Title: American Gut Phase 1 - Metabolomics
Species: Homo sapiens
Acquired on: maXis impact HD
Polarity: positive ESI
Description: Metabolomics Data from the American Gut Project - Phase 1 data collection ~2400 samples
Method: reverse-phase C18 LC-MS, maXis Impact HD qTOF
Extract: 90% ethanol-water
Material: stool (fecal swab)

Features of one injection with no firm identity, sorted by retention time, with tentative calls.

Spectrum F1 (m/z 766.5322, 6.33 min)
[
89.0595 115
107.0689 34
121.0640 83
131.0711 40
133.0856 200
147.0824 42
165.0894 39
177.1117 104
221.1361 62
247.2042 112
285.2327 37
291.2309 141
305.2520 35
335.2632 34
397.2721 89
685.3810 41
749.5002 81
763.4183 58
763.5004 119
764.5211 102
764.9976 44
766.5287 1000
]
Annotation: Tentatively CCCCCCCCCc1ccc(OCCOCCOCCOCCOCCOCCOCCOCCOCCOCCOCCOCCO)cc1 (C39H72O13, [M+NH4]+).
Annotated peaks: 89.0595 = C4H9O2+; 107.0689 = C4H11O3+; 121.0640 = C8H9O+; 133.0856 = C6H13O3+; 165.0894 = C10H13O2+; 177.1117 = C8H17O4+; 247.2042 = C17H27O+; 291.2309 = C19H31O2+; 397.2721 = C26H37O3+; 749.5002 = C39H73O13+ (loss of NH3); 766.5287 = C39H76NO13+ (precursor)
Structure candidates for C39H72O13 [M+NH4]+, most likely first: CCCCCCCCCc1ccc(OCCOCCOCCOCCOCCOCCOCCOCCOCCOCCOCCOCCO)cc1, p=0.68; not listed, p=0.32

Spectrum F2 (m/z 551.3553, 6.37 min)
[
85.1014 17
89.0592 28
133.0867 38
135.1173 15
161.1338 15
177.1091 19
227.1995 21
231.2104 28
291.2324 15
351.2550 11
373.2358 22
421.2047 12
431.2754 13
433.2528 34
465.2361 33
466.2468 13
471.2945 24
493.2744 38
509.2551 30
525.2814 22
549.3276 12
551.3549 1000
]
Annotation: Best ion formula, uncertain: C31H51O8+. This scan alone may not settle the call.

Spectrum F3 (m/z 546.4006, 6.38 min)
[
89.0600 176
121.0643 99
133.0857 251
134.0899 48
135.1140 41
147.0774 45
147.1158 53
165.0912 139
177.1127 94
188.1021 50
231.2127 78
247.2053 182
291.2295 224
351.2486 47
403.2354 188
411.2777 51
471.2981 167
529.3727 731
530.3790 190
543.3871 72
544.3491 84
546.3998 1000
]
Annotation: [M+NH4]+ of C29H52O8; a weak lead is CCCCCCCCCc1ccc(OCCOCCOCCOCCOCCOCCOCCO)cc1 or something close to it.
Annotated peaks: 121.0643 = C8H9O+; 147.1158 = C11H15+; 165.0912 = C10H13O2+; 247.2053 = C17H27O+; 291.2295 = C19H31O2+; 529.3727 = C29H53O8+ (loss of NH3); 546.3998 = C29H56NO8+ (precursor)
Structure candidates for C29H52O8 [M+NH4]+, most likely first: CCCCCCC(C)(C)c1ccc(OCCOCCOCCOCCOCCOCCOCCO)cc1, p=0.21; CCCCCCCCCc1ccc(OCCOCCOCCOCCOCCOCCOCCO)cc1, p=0.12; not listed, p=0.67

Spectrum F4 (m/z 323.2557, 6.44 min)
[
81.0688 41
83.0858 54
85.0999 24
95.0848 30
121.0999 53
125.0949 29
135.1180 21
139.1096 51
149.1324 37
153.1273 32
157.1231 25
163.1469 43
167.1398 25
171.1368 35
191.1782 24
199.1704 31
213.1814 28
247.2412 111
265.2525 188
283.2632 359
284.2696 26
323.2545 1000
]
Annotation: Best ion formula, uncertain: C18H36NaO3+.
Annotated peaks: 81.0688 = C6H9+; 83.0858 = C6H11+; 85.0999 = C6H13+; 95.0848 = C7H11+; 121.0999 = C9H13+; 125.0949 = C8H13O+; 139.1096 = C7H16NaO+; 149.1324 = C11H17+; 153.1273 = C10H17O+; 163.1469 = C12H19+; 167.1398 = C9H20NaO+; 171.1368 = C10H19O2+; 247.2412 = C18H31+ (loss of H5NaO3); 265.2525 = C18H33O+ (loss of H3NaO2); 283.2632 = C18H35O2+ (loss of HNaO); 323.2545 = C18H36NaO3+ (precursor)

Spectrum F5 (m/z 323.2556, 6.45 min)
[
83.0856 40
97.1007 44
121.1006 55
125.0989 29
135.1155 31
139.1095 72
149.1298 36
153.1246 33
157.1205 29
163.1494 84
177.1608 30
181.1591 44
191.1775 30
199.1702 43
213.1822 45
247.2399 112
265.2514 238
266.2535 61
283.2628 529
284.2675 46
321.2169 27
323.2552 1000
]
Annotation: Best ion formula, uncertain: C18H36NaO3+.
Annotated peaks: 83.0856 = C6H11+; 97.1007 = C7H13+; 121.1006 = C9H13+; 135.1155 = C10H15+; 139.1095 = C7H16NaO+; 153.1246 = C8H18NaO+; 181.1591 = C12H21O+; 265.2514 = C18H33O+ (loss of H3NaO2); 283.2628 = C18H35O2+ (loss of HNaO); 323.2552 = C18H36NaO3+ (precursor)

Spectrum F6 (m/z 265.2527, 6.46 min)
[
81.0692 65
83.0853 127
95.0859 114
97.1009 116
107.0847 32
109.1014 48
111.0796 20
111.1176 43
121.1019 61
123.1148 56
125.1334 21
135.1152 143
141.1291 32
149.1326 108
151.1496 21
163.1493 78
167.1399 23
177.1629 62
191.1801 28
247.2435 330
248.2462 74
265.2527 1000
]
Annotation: Ion formula C18H33O+; adduct and structure open. This scan alone may not settle the call.

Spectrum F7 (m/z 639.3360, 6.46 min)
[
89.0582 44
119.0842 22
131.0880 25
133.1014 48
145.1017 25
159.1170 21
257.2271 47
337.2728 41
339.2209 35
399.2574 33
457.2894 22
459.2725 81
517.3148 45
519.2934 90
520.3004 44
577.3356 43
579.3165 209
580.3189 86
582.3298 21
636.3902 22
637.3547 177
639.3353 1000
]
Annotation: Best ion formula, uncertain: C31H52NaO12+. This scan alone may not settle the call.
Annotated peaks: 119.0842 = C9H11+; 133.1014 = C10H13+; 145.1017 = C11H13+; 159.1170 = C12H15+; 337.2728 = C21H37O3+; 399.2574 = C18H39O9+; 457.2894 = C26H42NaO5+; 459.2725 = C25H40NaO6+; 577.3356 = C30H50NaO9+ (loss of CH2O3); 579.3165 = C31H47O10+ (loss of H5NaO2); 639.3353 = C31H52NaO12+ (precursor)

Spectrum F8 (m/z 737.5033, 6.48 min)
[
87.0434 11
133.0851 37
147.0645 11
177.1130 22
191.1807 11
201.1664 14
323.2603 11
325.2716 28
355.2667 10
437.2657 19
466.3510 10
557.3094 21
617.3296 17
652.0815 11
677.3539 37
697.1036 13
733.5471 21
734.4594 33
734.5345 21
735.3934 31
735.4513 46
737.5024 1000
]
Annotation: Best ion formula, uncertain: C36H74NaO13+. Another ion of the same compound would help confirm this.
